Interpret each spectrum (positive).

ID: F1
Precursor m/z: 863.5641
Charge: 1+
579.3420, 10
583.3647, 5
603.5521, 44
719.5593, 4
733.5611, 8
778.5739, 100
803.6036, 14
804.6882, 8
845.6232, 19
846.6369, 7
Ion formula probably C50H80NaO10+. Retention time: 17.3 min.
Fragment ions: m/z 603.5521 C43H71O+; m/z 583.3647 C35H51O7+

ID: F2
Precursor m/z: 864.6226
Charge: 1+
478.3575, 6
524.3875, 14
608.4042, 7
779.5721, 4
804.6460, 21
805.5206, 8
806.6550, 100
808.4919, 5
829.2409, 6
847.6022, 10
Ion formula probably C46H90NO11S+. A better scan would help confirm this. Retention time: 17.5 min.

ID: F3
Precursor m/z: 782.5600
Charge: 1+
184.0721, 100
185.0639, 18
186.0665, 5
Ion formula probably C44H79NO8P+. The selected precursor is its M+2 isotope peak. Retention time: 17.6 min.

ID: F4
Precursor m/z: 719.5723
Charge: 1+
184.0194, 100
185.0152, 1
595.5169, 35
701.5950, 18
Ion formula probably C39H80N2O7P+. A better scan would help confirm this. Retention time: 17.6 min.

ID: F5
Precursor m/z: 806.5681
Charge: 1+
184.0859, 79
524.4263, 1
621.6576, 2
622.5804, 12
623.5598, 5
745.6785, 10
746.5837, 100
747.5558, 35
C46H81NO8P+; most likely C46H80NO8P as [M+H]+. No structure assigned. A better scan would help confirm this. Retention time: 17.7 min.
Fragment ions: m/z 747.5558 C44H78NO6P+•; m/z 623.5598 C39H75O5+

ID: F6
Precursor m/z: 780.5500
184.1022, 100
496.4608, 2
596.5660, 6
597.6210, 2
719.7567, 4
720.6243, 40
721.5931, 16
Ion formula probably C44H79NO8P+. A better scan would help confirm this. Retention time: 17.7 min.

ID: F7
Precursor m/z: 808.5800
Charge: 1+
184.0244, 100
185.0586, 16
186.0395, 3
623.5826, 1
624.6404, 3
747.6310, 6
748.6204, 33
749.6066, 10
Ion formula probably C46H83NO8P+. Retention time: 17.8 min.
Fragment ions: m/z 184.0244 C7H6NO5+

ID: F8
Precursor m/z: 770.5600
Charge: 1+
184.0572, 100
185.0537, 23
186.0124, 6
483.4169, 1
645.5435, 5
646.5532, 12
Ion formula probably C43H79NO8P+. The selected precursor is its M+2 isotope peak. Retention time: 17.8 min.

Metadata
Species: Homo sapiens
MS platform: LTQ Velos ETD
Clinical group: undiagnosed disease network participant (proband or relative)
Material: blood plasma
Method: LC-MS/MS lipidomics positive mode
Title: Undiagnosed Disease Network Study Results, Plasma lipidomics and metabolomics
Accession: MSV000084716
